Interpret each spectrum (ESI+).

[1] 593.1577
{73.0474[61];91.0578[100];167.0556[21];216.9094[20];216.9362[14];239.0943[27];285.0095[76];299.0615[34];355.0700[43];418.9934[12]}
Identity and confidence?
Likely siloxane background ion. Estimated probability 0.95. tR 0.9 min.

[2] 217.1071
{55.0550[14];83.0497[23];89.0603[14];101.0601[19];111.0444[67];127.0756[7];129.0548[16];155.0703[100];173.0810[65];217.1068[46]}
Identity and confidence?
Tentatively Lactone G (AA-DEG), O=C1CCCCC(=O)OCCOCCO1 or a related isomer (C10H16O5, [M+H]+). Estimated probability 0.61. tR 1.4 min.
Fragment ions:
- 55.0550 = C4H7+
- 83.0497 = C5H7O+
- 89.0603 = C4H9O2+
- 101.0601 = C5H9O2+
- 111.0444 = C6H7O2+
- 127.0756 = C7H11O2+ (C3H6O3 lost)
- 129.0548 = C6H9O3+ (C4H8O2 lost)
- 155.0703 = C8H11O3+ (C2H6O2 lost)
- 173.0810 = C8H13O4+ (C2H4O lost)
- 217.1068 = C10H17O5+ (precursor)
Ranked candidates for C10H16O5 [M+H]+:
- Lactone G (AA-DEG), O=C1CCCCC(=O)OCCOCCO1, p=0.31
- something else, p=0.69

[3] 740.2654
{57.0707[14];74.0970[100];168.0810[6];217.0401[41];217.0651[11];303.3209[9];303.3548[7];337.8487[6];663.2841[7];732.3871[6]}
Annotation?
Unknown. tR 1.0 min.

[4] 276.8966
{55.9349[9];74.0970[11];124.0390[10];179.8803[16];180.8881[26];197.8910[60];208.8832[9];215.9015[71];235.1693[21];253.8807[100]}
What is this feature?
Likely inorganic or metal-containing ion. Estimated probability 0.80. tR 1.0 min.

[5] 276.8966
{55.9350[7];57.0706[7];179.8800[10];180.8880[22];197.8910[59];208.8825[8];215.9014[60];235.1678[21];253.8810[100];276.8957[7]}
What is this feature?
Likely inorganic or metal-containing ion. Estimated probability 0.80. tR 1.9 min.

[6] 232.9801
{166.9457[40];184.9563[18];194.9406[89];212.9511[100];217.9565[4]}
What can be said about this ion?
Likely inorganic or metal-containing ion. Estimated probability 0.80. tR 0.9 min.

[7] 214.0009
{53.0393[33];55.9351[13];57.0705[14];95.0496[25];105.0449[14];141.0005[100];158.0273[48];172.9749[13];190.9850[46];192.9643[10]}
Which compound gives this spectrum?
Unassigned. tR 1.0 min.

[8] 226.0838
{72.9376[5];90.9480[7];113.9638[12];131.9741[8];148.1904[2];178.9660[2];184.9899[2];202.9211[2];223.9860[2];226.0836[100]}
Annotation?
Ion formula probably C12H13NNaO2+. Another ion of the same compound would help confirm this. tR 1.8 min.

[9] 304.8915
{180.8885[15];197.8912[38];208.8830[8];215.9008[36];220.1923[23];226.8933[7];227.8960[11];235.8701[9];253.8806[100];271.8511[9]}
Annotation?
Likely inorganic or metal-containing ion. Estimated probability 0.80. tR 0.9 min.

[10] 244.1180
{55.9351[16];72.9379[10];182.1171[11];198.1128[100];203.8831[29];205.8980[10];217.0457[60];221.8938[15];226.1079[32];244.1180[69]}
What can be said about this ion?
Composition C11H18NO5+; not identified further. tR 0.9 min.

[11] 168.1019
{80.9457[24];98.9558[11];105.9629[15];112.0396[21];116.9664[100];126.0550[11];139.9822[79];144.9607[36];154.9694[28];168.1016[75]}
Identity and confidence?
Ion formula probably C9H14NO2+. Much of the strong signal is not assigned to this ion. tR 0.6 min.

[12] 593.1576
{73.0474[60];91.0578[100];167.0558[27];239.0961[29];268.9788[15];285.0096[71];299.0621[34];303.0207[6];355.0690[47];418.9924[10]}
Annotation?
Likely siloxane background ion. Estimated probability 0.95. tR 1.8 min.

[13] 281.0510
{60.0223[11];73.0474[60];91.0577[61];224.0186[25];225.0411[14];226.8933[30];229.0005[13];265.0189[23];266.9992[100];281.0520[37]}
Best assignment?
Likely siloxane background ion. Estimated probability 0.95. tR 2.6 min.

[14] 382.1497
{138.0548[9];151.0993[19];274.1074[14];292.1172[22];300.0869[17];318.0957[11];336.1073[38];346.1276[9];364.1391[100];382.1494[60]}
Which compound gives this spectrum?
Likely formula C18H23NO8 ([M+H]+, ion C18H24NO8+). Estimated probability 0.83. tR 2.2 min.
Fragment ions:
- 138.0548 = C7H8NO2+
- 151.0993 = C9H13NO+•
- 274.1074 = C15H16NO4+
- 300.0869 = C16H14NO5+ (C2H10O3 lost)
- 364.1391 = C18H22NO7+ (H2O lost)
- 382.1494 = C18H24NO8+ (precursor)

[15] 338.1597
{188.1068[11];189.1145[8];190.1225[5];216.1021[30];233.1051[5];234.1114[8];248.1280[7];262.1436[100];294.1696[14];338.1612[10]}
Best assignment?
Ion formula probably C17H24NO6+. Estimated probability 0.85. tR 2.2 min.
Fragment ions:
- 188.1068 = C12H14NO+
- 190.1225 = C12H16NO+
- 216.1021 = C13H14NO2+
- 248.1280 = C14H18NO3+ (C3H6O3 lost)
- 262.1436 = C15H20NO3+ (C2H4O3 lost)
- 338.1612 = C17H24NO6+ (precursor)

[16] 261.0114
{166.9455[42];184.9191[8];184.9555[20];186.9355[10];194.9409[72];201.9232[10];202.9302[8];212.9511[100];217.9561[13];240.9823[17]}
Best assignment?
Likely inorganic or metal-containing ion. Estimated probability 0.80. tR 2.4 min.

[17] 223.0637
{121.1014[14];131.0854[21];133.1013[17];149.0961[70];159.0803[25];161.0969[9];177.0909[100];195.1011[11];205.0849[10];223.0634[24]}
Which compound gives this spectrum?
No confident match or formula. tR 2.7 min.

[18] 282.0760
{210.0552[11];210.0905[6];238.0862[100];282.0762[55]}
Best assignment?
Likely formula C16H11NO4 ([M+H]+, ion C16H12NO4+). Estimated probability 0.81. tR 1.2 min.
Fragment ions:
- 210.0552 = C13H8NO2+ (C3H4O2 lost)
- 238.0862 = C15H12NO2+ (CO2 lost)
- 282.0762 = C16H12NO4+ (precursor)

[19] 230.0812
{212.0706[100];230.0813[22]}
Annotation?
Likely formula C13H11NO3 ([M+H]+, ion C13H12NO3+). Estimated probability 0.75. tR 2.2 min.
Fragment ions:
- 212.0706 = C13H10NO2+ (H2O lost)
- 230.0813 = C13H12NO3+ (precursor)
Ranked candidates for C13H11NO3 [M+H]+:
- 2-(4-hydroxyanilino)benzoic acid, O=C(O)c1ccccc1Nc1ccc(O)cc1, p=0.14
- O=C(O)C1=CN2CC=C(O)c3cccc(c32)C1, p=0.07
- something else, p=0.79

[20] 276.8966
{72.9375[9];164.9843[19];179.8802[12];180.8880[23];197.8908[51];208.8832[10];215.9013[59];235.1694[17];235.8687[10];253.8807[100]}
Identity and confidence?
Likely inorganic or metal-containing ion. Estimated probability 0.80. tR 0.6 min.

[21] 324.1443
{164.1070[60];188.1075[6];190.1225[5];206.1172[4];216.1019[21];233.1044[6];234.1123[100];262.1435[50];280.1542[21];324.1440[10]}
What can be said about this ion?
Ion formula probably C16H22NO6+. Estimated probability 0.63. tR 1.5 min.
Fragment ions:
- 164.1070 = C10H14NO+
- 188.1075 = C12H14NO+
- 190.1225 = C12H16NO+
- 216.1019 = C13H14NO2+
- 234.1123 = C13H16NO3+ (C3H6O3 lost)
- 280.1542 = C15H22NO4+ (CO2 lost)
- 324.1440 = C16H22NO6+ (precursor)

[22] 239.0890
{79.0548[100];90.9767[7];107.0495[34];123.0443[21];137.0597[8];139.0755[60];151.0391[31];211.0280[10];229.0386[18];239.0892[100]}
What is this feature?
Tentatively Lactone G (AA-DEG), O=C1CCCCC(=O)OCCOCCO1 (C10H16O5, [M+Na]+). Another ion of the same compound would help confirm this. Estimated probability 0.58. tR 0.6 min.
Fragment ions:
- 79.0548 = C6H7+
- 107.0495 = C7H7O+
- 123.0443 = C7H7O2+
- 137.0597 = C8H9O2+
- 139.0755 = C8H11O2+
- 151.0391 = C8H7O3+ (C2H9NaO2 lost)
- 239.0892 = C10H16NaO5+ (precursor)

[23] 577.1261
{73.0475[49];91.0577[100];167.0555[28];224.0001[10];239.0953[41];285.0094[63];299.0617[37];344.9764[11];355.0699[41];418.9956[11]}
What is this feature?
Likely siloxane background ion. Estimated probability 0.95. tR 1.8 min.

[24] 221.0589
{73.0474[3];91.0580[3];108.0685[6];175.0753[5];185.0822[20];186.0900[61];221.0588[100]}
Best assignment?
Ion formula probably C10H10ClN4+. The call may need more than this one scan. Estimated probability 0.84. tR 1.5 min.
Fragment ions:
- 108.0685 = C6H8N2+•
- 185.0822 = C10H9N4+ (HCl lost)
- 186.0900 = C10H10N4+•
- 221.0588 = C10H10ClN4+ (precursor)
Ranked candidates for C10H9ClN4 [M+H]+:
- 4-N-(6-chloropyridazin-3-yl)benzene-1,4-diamine, Nc1ccc(Nc2ccc(Cl)nn2)cc1, p=0.21
- 4-N-(5-chloropyrimidin-2-yl)benzene-1,4-diamine, Nc1ccc(Nc2ncc(Cl)cn2)cc1, p=0.03
- something else, p=0.76

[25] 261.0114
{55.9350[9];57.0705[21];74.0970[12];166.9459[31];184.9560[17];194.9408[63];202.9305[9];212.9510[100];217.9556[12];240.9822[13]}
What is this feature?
Likely inorganic or metal-containing ion. Estimated probability 0.80. tR 1.2 min.

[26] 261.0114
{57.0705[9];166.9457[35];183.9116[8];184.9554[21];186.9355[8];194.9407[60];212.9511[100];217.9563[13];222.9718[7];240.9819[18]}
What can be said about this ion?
Likely inorganic or metal-containing ion. Estimated probability 0.80. tR 1.8 min.

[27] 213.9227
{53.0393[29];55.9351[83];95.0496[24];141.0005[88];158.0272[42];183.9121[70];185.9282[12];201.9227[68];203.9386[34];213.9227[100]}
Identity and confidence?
Likely inorganic or metal-containing ion. Estimated probability 0.80. tR 0.6 min.

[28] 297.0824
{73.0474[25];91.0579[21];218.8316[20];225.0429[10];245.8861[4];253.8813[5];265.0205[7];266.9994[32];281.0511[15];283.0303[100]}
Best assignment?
Reads as iron adduct ion (FeC10H25O4S+). Estimated probability 0.68. tR 2.5 min.

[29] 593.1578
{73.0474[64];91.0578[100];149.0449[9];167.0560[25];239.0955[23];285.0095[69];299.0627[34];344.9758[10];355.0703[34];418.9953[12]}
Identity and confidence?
Likely siloxane background ion. Estimated probability 0.95. tR 2.3 min.

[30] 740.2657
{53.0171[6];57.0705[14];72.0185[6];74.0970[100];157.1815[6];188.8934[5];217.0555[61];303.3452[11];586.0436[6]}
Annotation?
No annotation. tR 1.5 min.

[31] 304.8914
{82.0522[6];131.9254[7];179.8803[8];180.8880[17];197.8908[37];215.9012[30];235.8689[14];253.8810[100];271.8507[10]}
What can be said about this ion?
Likely inorganic or metal-containing ion. Estimated probability 0.80. tR 0.5 min.

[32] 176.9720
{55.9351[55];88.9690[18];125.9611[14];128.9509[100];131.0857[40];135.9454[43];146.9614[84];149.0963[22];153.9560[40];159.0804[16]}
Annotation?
Likely inorganic or metal-containing ion. Estimated probability 0.80. tR 1.9 min.

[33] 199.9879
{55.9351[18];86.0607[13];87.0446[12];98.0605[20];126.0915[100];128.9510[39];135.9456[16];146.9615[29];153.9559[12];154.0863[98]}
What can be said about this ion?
Likely inorganic or metal-containing ion. Estimated probability 0.80. tR 1.5 min.

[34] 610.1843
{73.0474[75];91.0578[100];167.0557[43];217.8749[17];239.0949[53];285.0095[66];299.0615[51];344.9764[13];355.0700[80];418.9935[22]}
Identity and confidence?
Likely siloxane background ion. Estimated probability 0.95. tR 1.7 min.

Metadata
Mass spectrometer: Q Exactive
Study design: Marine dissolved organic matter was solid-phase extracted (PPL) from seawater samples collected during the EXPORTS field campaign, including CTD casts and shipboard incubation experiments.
Run type: pooled QC
Method: LC-MS/MS positive mode, Q Exactive
Data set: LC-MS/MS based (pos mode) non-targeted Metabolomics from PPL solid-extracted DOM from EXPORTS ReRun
Tags: dom, EXPORTS, Marine Metabolomics
